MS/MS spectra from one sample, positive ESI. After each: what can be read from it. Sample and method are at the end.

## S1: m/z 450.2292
1. 81.071  0.07 <C6H9+>
2. 95.086  0.07 <C7H11+>
3. 105.071  0.11 <C8H9+>
4. 107.086  0.07 <C8H11+>
5. 119.086  0.09 <C9H11+>
6. 121.029  0.06 <C7H5O2+>
7. 133.102  0.19 <C10H13+>
8. 139.076  0.07 <C8H11O2+>
9. 147.117  0.08 <C11H15+>
10. 149.133  0.08 <C11H17+>
11. 173.133  0.10 <C13H17+>
12. 187.149  0.14 <C14H19+>
13. 189.164  1.00 <C14H21+>
14. 213.165  0.06 <C16H21+>
15. 220.061  0.14 <C11H10NO4+>
16. 232.061  0.27 <C12H10NO4+>
17. 244.061  0.08 <C13H10NO4+>
18. 246.041  0.30 <C12H8NO5+>
19. 246.077  0.09 <C13H12NO4+>
20. 247.025  0.11
21. 255.053  0.09
22. 256.061  0.11 <C14H10NO4+ (C13H22O lost)>
23. 262.072  0.35 <C13H12NO5+ (C14H20 lost)>
24. 264.051  0.73
25. 274.072  0.45 <C14H12NO5+ (C13H20 lost)>
26. 288.087  0.13 <C15H14NO5+ (C12H18 lost)>
27. 432.218  0.73 <C27H30NO4+ (H2O lost)>
28. 450.228  0.24 <C27H32NO5+ (precursor)>
Identity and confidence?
Ion C27H32NO5+, likely [M+H]+ of C27H31NO5; structure open. tR 450 s.

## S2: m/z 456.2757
1. 81.071  0.08 <C6H9+>
2. 95.086  0.07 <C7H11+>
3. 119.086  0.04
4. 135.117  0.05 <C10H15+>
5. 152.035  0.06 <C7H6NO3+>
6. 164.071  0.05 <C9H10NO2+>
7. 189.165  0.06 <C14H21+>
8. 191.180  0.06 <C14H23+>
9. 200.071  0.05 <C12H10NO2+>
10. 218.082  0.31 <C12H12NO3+>
11. 232.061  0.07 <C12H10NO4+>
12. 236.093  0.10 <C12H14NO4+>
13. 242.082  0.13 <C14H12NO3+>
14. 243.090  0.09
15. 244.098  0.10 <C14H14NO3+>
16. 248.093  0.04 <C13H14NO4+>
17. 260.093  0.42 <C14H14NO4+ (C13H24O lost)>
18. 262.108  0.09 <C14H16NO4+ (C13H22O lost)>
19. 264.124  0.05 <C14H18NO4+ (C13H20O lost)>
20. 278.103  0.26 <C14H16NO5+ (C13H22 lost)>
21. 284.129  0.06 <C17H18NO3+ (C10H20O2 lost)>
22. 288.124  0.04 <C16H18NO4+ (C11H20O lost)>
23. 302.140  0.08 <C17H20NO4+ (C10H18O lost)>
24. 402.244  0.07 <C27H32NO2+ (3 H2O lost)>
25. 420.255  0.16 <C27H34NO3+ (2 H2O lost)>
26. 421.263  0.04
27. 438.265  1.00 <C27H36NO4+ (H2O lost)>
28. 456.275  0.26 <C27H38NO5+ (precursor)>
Identity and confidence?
Tentative composition C27H38NO5+. This scan alone may not settle the call. tR 454 s.

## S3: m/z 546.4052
1. 85.102  0.17 <C6H13+>
2. 87.045  0.11 <C4H7O2+>
3. 89.061  1.00
4. 91.055  0.05 <C7H7+>
5. 93.071  0.06 <C7H9+>
6. 119.050  0.04 <C8H7O+>
7. 121.066  0.52 <C8H9O+>
8. 131.071  0.04
9. 133.087  0.75
10. 135.081  0.11 <C9H11O+>
11. 147.081  0.16 <C10H11O+>
12. 149.097  0.13 <C10H13O+>
13. 163.112  0.08 <C11H15O+>
14. 165.092  0.36 <C10H13O2+>
15. 177.113  0.21
16. 191.108  0.04 <C12H15O2+>
17. 197.082  0.03
18. 209.118  0.16 <C12H17O3+>
19. 211.134  0.03
20. 247.206  0.18 <C17H27O+>
21. 291.233  0.29 <C19H31O2+>
22. 315.181  0.04
23. 335.260  0.08
24. 403.234  0.27 <C20H35O8+ (C9H21N lost)>
25. 529.376  0.17 <C29H53O8+ (NH3 lost)>
What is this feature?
Tentatively CCCCCCCCCc1ccc(OCCOCCOCCOCCOCCOCCOCCO)cc1 or a related isomer (C29H52O8, [M+NH4]+). tR 454 s.
Chance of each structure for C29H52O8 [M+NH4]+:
- CCCCCCCCCc1ccc(OCCOCCOCCOCCOCCOCCOCCO)cc1, p=0.22
- CCCCCCC(C)(C)c1ccc(OCCOCCOCCOCCOCCOCCOCCO)cc1, p=0.18
- other, p=0.60

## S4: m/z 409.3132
1. 81.071  0.22 <C6H9+>
2. 83.086  0.33 <C6H11+>
3. 93.071  0.12 <C7H9+>
4. 95.086  0.21 <C7H11+>
5. 107.086  0.19 <C8H11+>
6. 109.102  0.15 <C8H13+>
7. 121.102  0.11 <C9H13+>
8. 131.086  0.12 <C10H11+>
9. 155.086  0.14 <C12H11+>
10. 157.102  0.25 <C12H13+>
11. 159.118  0.16 <C12H15+>
12. 169.102  0.11 <C13H13+>
13. 183.117  0.20 <C14H15+>
14. 185.133  0.11 <C14H17+>
15. 195.118  0.11 <C15H15+>
16. 197.134  0.14 <C15H17+>
17. 209.133  0.14 <C16H17+>
18. 211.149  0.17 <C16H19+ (C12H22O2 lost)>
19. 237.165  0.10 <C18H21+ (C10H20O2 lost)>
20. 242.220  0.18
21. 249.165  0.12 <C19H21+ (C9H20O2 lost)>
22. 265.160  0.14 <C19H21O+ (C9H20O lost)>
23. 267.175  0.16 <C19H23O+ (C9H18O lost)>
24. 363.306  0.17 <C27H39+ (CH2O2 lost)>
25. 373.289  0.14
26. 381.317  0.29 <C27H41O+ (CO lost)>
27. 391.301  1.00 <C28H39O+ (H2O lost)>
28. 409.317  0.40 <C28H41O2+ (precursor)>
Which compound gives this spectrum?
Tentative composition C28H41O2+. This scan alone may not settle the call. tR 458 s.

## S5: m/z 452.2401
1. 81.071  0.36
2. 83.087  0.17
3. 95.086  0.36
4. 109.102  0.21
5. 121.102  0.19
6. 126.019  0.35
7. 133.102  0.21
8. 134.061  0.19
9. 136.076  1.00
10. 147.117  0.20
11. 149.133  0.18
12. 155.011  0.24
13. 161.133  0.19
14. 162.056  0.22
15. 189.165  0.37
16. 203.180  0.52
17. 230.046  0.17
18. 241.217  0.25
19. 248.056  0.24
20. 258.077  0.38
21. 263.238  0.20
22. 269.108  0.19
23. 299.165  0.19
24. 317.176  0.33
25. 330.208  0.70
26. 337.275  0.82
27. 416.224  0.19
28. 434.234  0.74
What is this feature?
Low-mass fragments fit 161.133 C12H17+, 149.133 C11H17+, 147.117 C11H15+, 136.076 C8H10NO+, 133.102 C10H13+, 126.019 C5H4NO3+, 121.102 C9H13+, 109.102 C8H13+, 95.086 C7H11+, 83.087 C6H11+, 81.071 C6H9+. Often a marker: 136.076 (tyrosine immonium); isomers are possible. No confident formula. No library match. tR 458 s.

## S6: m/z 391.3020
1. 81.071  0.06 <C6H9+>
2. 83.086  0.10 <C6H11+>
3. 93.071  0.07 <C7H9+>
4. 95.086  0.09 <C7H11+>
5. 107.086  0.11 <C8H11+>
6. 109.102  0.06 <C8H13+>
7. 121.102  0.06 <C9H13+>
8. 149.024  0.09
9. 155.086  0.07 <C12H11+>
10. 157.102  0.13 <C12H13+>
11. 159.118  0.10 <C12H15+>
12. 177.089  0.21
13. 183.118  0.13 <C14H15+>
14. 195.117  0.05 <C15H15+ (C13H24O lost)>
15. 207.100  0.13
16. 209.134  0.08 <C16H17+ (C12H22O lost)>
17. 211.150  0.08 <C16H19+ (C12H20O lost)>
18. 221.133  0.06 <C17H17+ (C11H22O lost)>
19. 227.145  0.05 <C16H19O+ (C12H20 lost)>
20. 241.272  0.05
21. 247.150  0.07 <C19H19+ (C9H20O lost)>
22. 249.165  0.06 <C19H21+ (C9H18O lost)>
23. 261.165  0.09 <C20H21+ (C8H18O lost)>
24. 265.163  0.05
25. 289.196  0.05 <C22H25+ (C6H14O lost)>
26. 303.211  0.06 <C23H27+ (C5H12O lost)>
27. 373.288  0.14
28. 391.301  1.00 <C28H39O+ (precursor)>
What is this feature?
Tentative composition C28H39O+. Another ion of the same compound would help confirm this. tR 458 s.

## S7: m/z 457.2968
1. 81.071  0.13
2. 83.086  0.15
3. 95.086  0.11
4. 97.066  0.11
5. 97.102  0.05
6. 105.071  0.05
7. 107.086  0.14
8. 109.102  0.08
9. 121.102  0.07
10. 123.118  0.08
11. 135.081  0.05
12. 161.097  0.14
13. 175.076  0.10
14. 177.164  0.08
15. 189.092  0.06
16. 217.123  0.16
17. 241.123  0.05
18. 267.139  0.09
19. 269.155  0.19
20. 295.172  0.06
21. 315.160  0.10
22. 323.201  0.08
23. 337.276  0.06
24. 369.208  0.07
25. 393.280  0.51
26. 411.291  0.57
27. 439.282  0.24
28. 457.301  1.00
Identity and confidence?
Precursor loses CH2O2 to 411.291, CH2O2 + H2O to 393.280. Low-mass fragments fit 135.081 C9H11O+, 123.118 C9H15+, 121.102 C9H13+, 109.102 C8H13+, 107.086 C8H11+, 105.071 C8H9+, 97.102 C7H13+, 97.066 C6H9O+, 95.086 C7H11+, 83.086 C6H11+, 81.071 C6H9+. No confident formula. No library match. tR 459 s.

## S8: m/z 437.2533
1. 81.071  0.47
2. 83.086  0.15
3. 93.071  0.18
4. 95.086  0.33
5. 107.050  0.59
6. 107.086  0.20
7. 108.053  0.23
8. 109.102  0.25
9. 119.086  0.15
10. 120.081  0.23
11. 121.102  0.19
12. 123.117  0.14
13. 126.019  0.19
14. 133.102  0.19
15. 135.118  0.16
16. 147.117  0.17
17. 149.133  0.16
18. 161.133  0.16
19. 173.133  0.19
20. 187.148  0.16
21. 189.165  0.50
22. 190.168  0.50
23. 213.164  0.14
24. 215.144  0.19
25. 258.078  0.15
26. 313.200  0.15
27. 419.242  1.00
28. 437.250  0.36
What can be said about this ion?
Precursor loses H2O to 419.242. Low-mass fragments fit 173.133 C13H17+, 161.133 C12H17+, 149.133 C11H17+, 147.117 C11H15+, 135.118 C10H15+, 133.102 C10H13+, 126.019 C5H4NO3+, 123.117 C9H15+, 121.102 C9H13+, 120.081 C8H10N+, 119.086 C9H11+, 109.102 C8H13+, 107.086 C8H11+, 107.050 C7H7O+, 95.086 C7H11+, 93.071 C7H9+, 83.086 C6H11+, 81.071 C6H9+. Often a marker: 120.081 (phenylalanine immonium); isomers are possible. No confident formula. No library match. tR 461 s.

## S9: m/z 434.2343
1. 81.071  0.08 <C6H9+>
2. 95.086  0.08 <C7H11+>
3. 105.071  0.08 <C8H9+>
4. 119.086  0.08 <C9H11+>
5. 121.102  0.07 <C9H13+>
6. 133.102  0.09 <C10H13+>
7. 134.061  0.42 <C8H8NO+>
8. 145.102  0.09 <C11H13+>
9. 147.117  0.09 <C11H15+>
10. 149.133  0.06 <C11H17+>
11. 159.117  0.09 <C12H15+>
12. 162.055  0.13 <C9H8NO2+>
13. 173.133  0.87 <C13H17+>
14. 187.149  0.21 <C14H19+>
15. 189.164  0.50 <C14H21+>
16. 204.066  0.13 <C11H10NO3+>
17. 205.196  0.12 <C15H25+>
18. 213.164  0.07 <C16H21+>
19. 216.066  0.44 <C12H10NO3+>
20. 230.082  0.22 <C13H12NO3+>
21. 244.098  0.13 <C14H14NO3+ (C13H18O lost)>
22. 246.077  0.12 <C13H12NO4+ (C14H20 lost)>
23. 248.056  1.00
24. 258.077  0.58 <C14H12NO4+ (C13H20 lost)>
25. 272.092  0.07 <C15H14NO4+ (C12H18 lost)>
26. 399.291  0.33
27. 416.223  0.79 <C27H30NO3+ (H2O lost)>
28. 434.234  0.24 <C27H32NO4+ (precursor)>
Best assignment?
Ion C27H32NO4+, likely [M+H]+ of C27H31NO4; structure open. tR 462 s.
Chance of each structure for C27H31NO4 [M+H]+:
- Ilicicolin H, CC=CC1C(C(=O)c2c(O)ncc(-c3ccc(O)cc3)c2O)C=C(C)C2CCC(C)CC21, p=0.48
- other, p=0.52

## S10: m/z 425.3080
1. 81.071  0.36 <C6H9+>
2. 83.086  0.84 <C6H11+>
3. 93.071  0.28 <C7H9+>
4. 95.086  0.40 <C7H11+>
5. 107.086  0.42 <C8H11+>
6. 109.102  0.30 <C8H13+>
7. 121.102  0.27 <C9H13+>
8. 125.133  0.28 <C9H17+>
9. 149.133  0.30 <C11H17+>
10. 157.102  0.33 <C12H13+>
11. 161.133  0.23 <C12H17+>
12. 163.149  0.27 <C12H19+>
13. 173.097  0.29 <C12H13O+>
14. 181.102  0.32 <C14H13+>
15. 199.112  0.57 <C14H15O+>
16. 209.133  0.29 <C16H17+>
17. 225.128  0.21 <C16H17O+>
18. 227.144  0.49 <C16H19O+ (C12H22O2 lost)>
19. 237.128  0.27 <C17H17O+ (C11H24O2 lost)>
20. 263.144  0.42
21. 265.160  0.42 <C19H21O+ (C9H20O2 lost)>
22. 281.155  0.36 <C19H21O2+ (C9H20O lost)>
23. 283.170  0.37 <C19H23O2+ (C9H18O lost)>
24. 316.236  1.00
25. 347.274  0.39 <C26H35+ (C2H6O3 lost)>
26. 389.285  0.59 <C28H37O+ (2 H2O lost)>
27. 407.296  0.88 <C28H39O2+ (H2O lost)>
28. 425.308  0.89 <C28H41O3+ (precursor)>
Identity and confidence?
The ion is C28H41O3+. This scan alone may not settle the call. tR 462 s.

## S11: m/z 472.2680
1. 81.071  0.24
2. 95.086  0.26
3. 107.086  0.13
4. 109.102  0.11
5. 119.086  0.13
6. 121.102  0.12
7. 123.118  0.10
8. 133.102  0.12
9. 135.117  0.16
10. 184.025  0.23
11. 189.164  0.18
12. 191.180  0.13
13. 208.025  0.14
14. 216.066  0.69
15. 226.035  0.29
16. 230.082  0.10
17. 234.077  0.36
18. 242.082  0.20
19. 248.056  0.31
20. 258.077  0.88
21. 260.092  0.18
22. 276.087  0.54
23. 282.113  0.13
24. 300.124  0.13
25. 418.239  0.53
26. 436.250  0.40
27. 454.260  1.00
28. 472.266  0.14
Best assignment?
Tentative formulas, best first: C25H39NNaO6+, score 0.58. The first would be C25H39NO6 as [M+Na]+. If C25H39NNaO6+: fragments: 454.260 C25H37NNaO5+, 276.087 C14H14NO5+, 260.092 C14H14NO4+, 258.077 C14H12NO4+, 248.056 C12H10NO5+, 242.082 C14H12NO3+, 234.077 C12H12NO4+, 230.082 C13H12NO3+, 226.035 C9H8NO6+, 216.066 C12H10NO3+, 208.025 C9H6NO5+, 191.180 C14H23+, 189.164 C14H21+, 184.025 C7H6NO5+, 135.117 C10H15+, 133.102 C10H13+, 123.118 C9H15+, 121.102 C9H13+, 119.086 C9H11+, 109.102 C8H13+, 107.086 C8H11+, 95.086 C7H11+, 81.071 C6H9+. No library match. tR 464 s.

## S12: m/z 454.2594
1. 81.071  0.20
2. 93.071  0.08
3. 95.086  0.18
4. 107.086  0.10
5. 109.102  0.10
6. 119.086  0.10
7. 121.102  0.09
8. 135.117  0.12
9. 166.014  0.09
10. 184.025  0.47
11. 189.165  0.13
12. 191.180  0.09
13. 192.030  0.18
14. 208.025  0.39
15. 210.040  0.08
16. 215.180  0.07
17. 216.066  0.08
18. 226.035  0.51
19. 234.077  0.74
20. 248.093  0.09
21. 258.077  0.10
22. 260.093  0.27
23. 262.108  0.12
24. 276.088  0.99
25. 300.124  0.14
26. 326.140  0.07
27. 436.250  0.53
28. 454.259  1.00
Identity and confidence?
Precursor loses H2O to 436.250. Tentative formulas, best first: C27H36NO5+, score 0.85. If C27H36NO5+: main product ions: 436.250 C27H34NO4+, 326.140 C19H20NO4+, 300.124 C17H18NO4+, 276.088 C14H14NO5+, 262.108 C14H16NO4+, 260.093 C14H14NO4+, 258.077 C14H12NO4+, 248.093 C13H14NO4+, 234.077 C12H12NO4+, 216.066 C12H10NO3+, 215.180 C16H23+, 210.040 C9H8NO5+, 208.025 C9H6NO5+, 192.030 C9H6NO4+, 191.180 C14H23+, 189.165 C14H21+, 184.025 C7H6NO5+, 166.014 C7H4NO4+, 135.117 C10H15+, 121.102 C9H13+, 119.086 C9H11+, 109.102 C8H13+, 107.086 C8H11+, 95.086 C7H11+, 93.071 C7H9+, 81.071 C6H9+. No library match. tR 465 s.

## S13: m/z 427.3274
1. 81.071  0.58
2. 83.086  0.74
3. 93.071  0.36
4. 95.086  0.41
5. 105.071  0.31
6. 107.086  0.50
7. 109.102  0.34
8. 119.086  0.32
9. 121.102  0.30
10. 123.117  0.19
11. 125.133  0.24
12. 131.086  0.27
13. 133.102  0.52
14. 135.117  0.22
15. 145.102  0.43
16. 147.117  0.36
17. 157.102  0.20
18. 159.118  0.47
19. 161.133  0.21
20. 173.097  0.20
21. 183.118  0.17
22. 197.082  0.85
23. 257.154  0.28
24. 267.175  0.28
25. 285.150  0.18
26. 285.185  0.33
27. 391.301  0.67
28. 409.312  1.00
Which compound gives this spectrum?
Low-mass fragments fit 161.133 C12H17+, 159.118 C12H15+, 157.102 C12H13+, 147.117 C11H15+, 145.102 C11H13+, 135.117 C10H15+, 133.102 C10H13+, 131.086 C10H11+, 125.133 C9H17+, 123.117 C9H15+, 121.102 C9H13+, 119.086 C9H11+, 109.102 C8H13+, 107.086 C8H11+, 105.071 C8H9+, 95.086 C7H11+, 93.071 C7H9+, 83.086 C6H11+, 81.071 C6H9+. No confident formula. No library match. tR 468 s.

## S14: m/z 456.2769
1. 81.071  0.09 <C6H9+>
2. 87.045  0.32 <C4H7O2+>
3. 95.086  0.09 <C7H11+>
4. 109.102  0.07 <C8H13+>
5. 121.065  0.06 <C8H9O+>
6. 123.118  0.05 <C9H15+>
7. 177.103  0.05
8. 189.103  0.09
9. 190.107  0.06
10. 200.071  0.28 <C12H10NO2+>
11. 214.087  0.06 <C13H12NO2+>
12. 226.087  0.10 <C14H12NO2+>
13. 230.082  0.08 <C13H12NO3+>
14. 232.061  0.17 <C12H10NO4+>
15. 242.082  0.48 <C14H12NO3+>
16. 259.181  0.09
17. 260.093  0.06 <C14H14NO4+ (C13H24O lost)>
18. 260.185  0.12
19. 266.118  0.07 <C17H16NO2+ (C10H22O3 lost)>
20. 278.101  0.05
21. 284.129  0.05 <C17H18NO3+ (C10H20O2 lost)>
22. 284.184  0.06
23. 402.244  0.39 <C27H32NO2+ (3 H2O lost)>
24. 410.326  0.06
25. 420.256  0.09 <C27H34NO3+ (2 H2O lost)>
26. 438.265  0.32 <C27H36NO4+ (H2O lost)>
27. 438.321  1.00
28. 456.275  0.25 <C27H38NO5+ (precursor)>
What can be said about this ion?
Tentative composition C27H38NO5+. tR 469 s.

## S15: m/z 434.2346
1. 81.071  0.09 <C6H9+>
2. 95.086  0.07 <C7H11+>
3. 105.071  0.07 <C8H9+>
4. 107.086  0.07 <C8H11+>
5. 121.102  0.11 <C9H13+>
6. 134.061  0.48 <C8H8NO+>
7. 145.102  0.07 <C11H13+>
8. 147.117  0.08 <C11H15+>
9. 149.133  0.12 <C11H17+>
10. 159.117  0.07 <C12H15+>
11. 162.055  0.13 <C9H8NO2+>
12. 163.149  0.07 <C12H19+>
13. 173.133  0.76 <C13H17+>
14. 187.149  0.17 <C14H19+>
15. 189.164  0.42 <C14H21+>
16. 198.056  0.07 <C12H8NO2+>
17. 203.180  0.07 <C15H23+>
18. 204.066  0.20 <C11H10NO3+>
19. 205.196  0.34 <C15H25+>
20. 213.165  0.07 <C16H21+>
21. 216.066  0.37 <C12H10NO3+>
22. 230.082  0.22 <C13H12NO3+>
23. 231.175  0.06 <C16H23O+>
24. 244.098  0.16 <C14H14NO3+ (C13H18O lost)>
25. 248.056  1.00
26. 258.077  0.36 <C14H12NO4+ (C13H20 lost)>
27. 416.223  0.63 <C27H30NO3+ (H2O lost)>
28. 434.234  0.34 <C27H32NO4+ (precursor)>
What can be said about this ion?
Ion C27H32NO4+, likely [M+H]+ of C27H31NO4; structure open. tR 470 s.
Chance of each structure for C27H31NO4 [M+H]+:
- Ilicicolin H, CC=CC1C(C(=O)c2c(O)ncc(-c3ccc(O)cc3)c2O)C=C(C)C2CCC(C)CC21, p=0.48
- other, p=0.52

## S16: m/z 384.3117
1. 81.071  0.14 <C6H9+>
2. 83.086  0.16 <C6H11+>
3. 85.102  0.32 <C6H13+>
4. 93.071  0.14 <C7H9+>
5. 95.087  0.33 <C7H11+>
6. 97.102  0.15 <C7H13+>
7. 103.076  1.00 <C5H11O2+>
8. 107.086  0.08 <C8H11+>
9. 109.102  0.25 <C8H13+>
10. 111.118  0.10 <C8H15+>
11. 121.066  0.70 <C8H9O+>
12. 121.102  0.06 <C9H13+>
13. 123.118  0.19 <C9H15+>
14. 137.133  0.07 <C10H17+>
15. 147.081  0.10 <C10H11O+>
16. 149.133  0.13 <C11H17+>
17. 165.092  0.51 <C10H13O2+>
18. 209.118  0.12 <C12H17O3+ (C10H25NO lost)>
19. 241.144  0.96 <C13H21O4+ (C9H21N lost)>
20. 321.316  0.11
21. 326.285  0.14
22. 328.264  0.13
23. 331.301  0.13
24. 338.285  0.11
25. 338.340  0.23
26. 349.312  0.60
27. 366.284  0.11
28. 367.322  0.13
Annotation?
Ion C22H42NO4+, likely [M+NH4]+ of C22H38O4; structure open. tR 471 s.
Chance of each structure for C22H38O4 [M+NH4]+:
- 1-[2-[2-(2-methoxyethoxy)ethoxy]ethoxy]-4-nonylbenzene, CCCCCCCCCc1ccc(OCCOCCOCCOC)cc1, p=0.15
- CCCCCCC(C)(C)c1ccc(OCCOCCOCCOC)cc1 (in silico), p=0.05
- other, p=0.80

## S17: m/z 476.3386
1. 81.071  0.10 <C6H9+>
2. 83.086  0.14 <C6H11+>
3. 93.071  0.08 <C7H9+>
4. 95.086  0.15 <C7H11+>
5. 97.102  0.07 <C7H13+>
6. 107.086  0.09 <C8H11+>
7. 109.102  0.09 <C8H13+>
8. 117.055  0.16 <C5H9O3+>
9. 121.102  0.08 <C9H13+>
10. 123.117  0.05 <C9H15+>
11. 125.133  0.07 <C9H17+>
12. 135.117  0.09 <C10H15+>
13. 145.102  0.04
14. 147.117  0.05 <C11H15+>
15. 149.133  0.30 <C11H17+>
16. 159.066  0.04
17. 163.149  0.06 <C12H19+>
18. 191.107  0.15 <C12H15O2+>
19. 199.149  0.04
20. 219.212  0.07 <C16H27+>
21. 231.139  0.04
22. 245.155  0.07 <C16H21O2+>
23. 265.254  0.06 <C18H33O+>
24. 313.275  0.05 <C19H37O3+ (C9H9NO2 lost)>
25. 315.233  1.00 <C21H31O2+ (C7H15NO3 lost)>
26. 333.244  0.13 <C21H33O3+ (C7H13NO2 lost)>
27. 339.291  0.05 <C21H39O3+ (C7H7NO2 lost)>
28. 381.301  0.54 <C23H41O4+ (C5H5NO lost)>
Which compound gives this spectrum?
Tentative composition C28H46NO5+. tR 472 s.

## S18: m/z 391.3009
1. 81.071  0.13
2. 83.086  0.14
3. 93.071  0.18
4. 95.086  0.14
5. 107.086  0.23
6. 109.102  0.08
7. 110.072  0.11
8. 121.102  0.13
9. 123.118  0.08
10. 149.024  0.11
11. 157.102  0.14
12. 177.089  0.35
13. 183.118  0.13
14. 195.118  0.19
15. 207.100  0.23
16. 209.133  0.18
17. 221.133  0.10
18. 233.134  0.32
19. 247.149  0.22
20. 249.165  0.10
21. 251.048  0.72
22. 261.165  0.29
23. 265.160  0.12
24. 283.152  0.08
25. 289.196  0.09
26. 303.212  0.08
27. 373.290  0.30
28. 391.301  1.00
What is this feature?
Precursor loses H2O to 373.290. Low-mass fragments fit 157.102 C12H13+, 123.118 C9H15+, 121.102 C9H13+, 110.072 C5H8N3+, 109.102 C8H13+, 107.086 C8H11+, 95.086 C7H11+, 93.071 C7H9+, 83.086 C6H11+, 81.071 C6H9+. Often a marker: 110.072 (histidine immonium); isomers are possible. No confident formula. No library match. tR 473 s.

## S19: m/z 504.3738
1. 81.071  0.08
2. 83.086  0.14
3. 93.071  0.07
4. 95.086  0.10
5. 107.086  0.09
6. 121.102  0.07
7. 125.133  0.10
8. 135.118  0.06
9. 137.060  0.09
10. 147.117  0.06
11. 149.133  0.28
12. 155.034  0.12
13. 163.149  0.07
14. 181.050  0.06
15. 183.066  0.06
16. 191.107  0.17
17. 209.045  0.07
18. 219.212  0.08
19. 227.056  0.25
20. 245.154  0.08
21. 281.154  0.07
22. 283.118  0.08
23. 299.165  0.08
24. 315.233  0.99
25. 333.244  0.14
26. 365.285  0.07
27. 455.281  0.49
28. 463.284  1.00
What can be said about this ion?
Low-mass fragments fit 163.149 C12H19+, 149.133 C11H17+, 147.117 C11H15+, 135.118 C10H15+, 125.133 C9H17+, 121.102 C9H13+, 107.086 C8H11+, 95.086 C7H11+, 93.071 C7H9+, 83.086 C6H11+, 81.071 C6H9+. No confident formula. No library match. tR 474 s.

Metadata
Organism or sample type: Epicoccum nigrum
Mass spectrometer: Q Exactive
Preparation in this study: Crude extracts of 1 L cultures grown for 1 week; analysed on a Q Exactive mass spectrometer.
Strain: cf0051
Setting: dark
Material: crude extract of culture
Time: 1 week
Project: Florida Citrus Strains crude extracts - 02212020
Keywords: citrus
